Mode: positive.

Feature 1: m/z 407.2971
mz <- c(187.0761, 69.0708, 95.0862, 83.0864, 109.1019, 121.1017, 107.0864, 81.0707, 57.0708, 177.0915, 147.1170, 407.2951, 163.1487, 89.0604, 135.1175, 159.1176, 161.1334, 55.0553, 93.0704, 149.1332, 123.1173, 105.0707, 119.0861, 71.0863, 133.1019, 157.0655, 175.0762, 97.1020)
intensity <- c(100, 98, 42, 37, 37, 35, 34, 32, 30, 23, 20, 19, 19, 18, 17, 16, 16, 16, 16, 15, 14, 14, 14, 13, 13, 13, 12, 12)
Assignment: Fragments with one fitting formula: 163.1487 C12H19+, 149.1332 C11H17+, 119.0861 C9H11+, 109.1019 C8H13+, 107.0864 C8H11+, 105.0707 C8H9+, 97.1020 C7H13+, 95.0862 C7H11+, 93.0704 C7H9+, 89.0604 C4H9O2+, 83.0864 C6H11+, 81.0707 C6H9+, 71.0863 C5H11+, 69.0708 C5H9+, 57.0708 C4H9+. Retention 8.5 min.

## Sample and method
Source: Euphorbiaceae
Mass spectrometer: Q-Exactive Plus
Preparation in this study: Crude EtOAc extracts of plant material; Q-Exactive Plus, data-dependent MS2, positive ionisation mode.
Material: plant crude extract
Extract: ethyl acetate
Setting: New Caledonia
Method: Q-Exactive Plus, ddMS2, positive mode
Data set: New Caledonian Euphorbiaceae part1
Keywords: euphorbiaceae, new-caledonia
